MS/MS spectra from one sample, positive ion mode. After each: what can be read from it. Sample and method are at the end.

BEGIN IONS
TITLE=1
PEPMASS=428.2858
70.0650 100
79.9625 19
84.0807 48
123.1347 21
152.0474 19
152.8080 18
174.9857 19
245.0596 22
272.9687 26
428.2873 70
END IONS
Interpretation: By mass alone: 84.0807 C5H10N+, 70.0650 C4H8N+. RT 712 s. Collision energy 50.

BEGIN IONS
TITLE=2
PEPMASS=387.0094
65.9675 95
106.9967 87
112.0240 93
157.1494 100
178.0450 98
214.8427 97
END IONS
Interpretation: Composition C10H13KN4O8P+; not identified further. Another ion of the same compound would help confirm this. Much of the strong signal is not assigned to this ion. RT 712 s. Collision energy 50.

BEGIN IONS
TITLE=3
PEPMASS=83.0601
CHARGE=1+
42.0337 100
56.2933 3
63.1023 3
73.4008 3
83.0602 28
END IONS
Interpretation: Composition C4H7N2+; not identified further. This scan alone may not settle the call. RT 712 s. Collision energy 50.
Annotated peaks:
- 42.0337 C2H4N+ (C2H3N lost)
- 83.0602 C4H7N2+ precursor

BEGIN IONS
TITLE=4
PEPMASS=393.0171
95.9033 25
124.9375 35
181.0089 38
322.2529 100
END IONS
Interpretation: Likely inorganic or metal-containing ion. This scan alone may not settle the call. RT 713 s. Collision energy 50.

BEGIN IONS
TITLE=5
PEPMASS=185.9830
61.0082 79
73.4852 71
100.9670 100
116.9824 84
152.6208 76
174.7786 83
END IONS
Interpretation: Likely inorganic or metal-containing ion. This scan alone may not settle the call. The spectrum may be mixed. RT 713 s. Collision energy 50.

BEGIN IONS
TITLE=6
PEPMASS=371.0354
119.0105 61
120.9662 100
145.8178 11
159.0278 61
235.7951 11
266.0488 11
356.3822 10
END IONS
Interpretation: Composition C10H13N4NaO8P+; not identified further. RT 713 s. Collision energy 50.

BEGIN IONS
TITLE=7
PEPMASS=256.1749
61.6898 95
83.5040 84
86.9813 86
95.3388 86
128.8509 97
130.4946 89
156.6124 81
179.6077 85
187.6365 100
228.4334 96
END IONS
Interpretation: Composition C10H26NO6+; not identified further. Another ion of the same compound would help confirm this. Much of the strong signal is not assigned to this ion. RT 713 s. Collision energy 50.

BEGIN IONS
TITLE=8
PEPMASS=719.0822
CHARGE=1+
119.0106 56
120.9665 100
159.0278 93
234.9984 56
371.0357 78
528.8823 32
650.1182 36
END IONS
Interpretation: Composition C20H26N8NaO16P2+; not identified further. RT 713 s. Collision energy 50.

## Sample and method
Instrument: Thermo Orbitrap Exploris 240
Run type: pooled QC
Sample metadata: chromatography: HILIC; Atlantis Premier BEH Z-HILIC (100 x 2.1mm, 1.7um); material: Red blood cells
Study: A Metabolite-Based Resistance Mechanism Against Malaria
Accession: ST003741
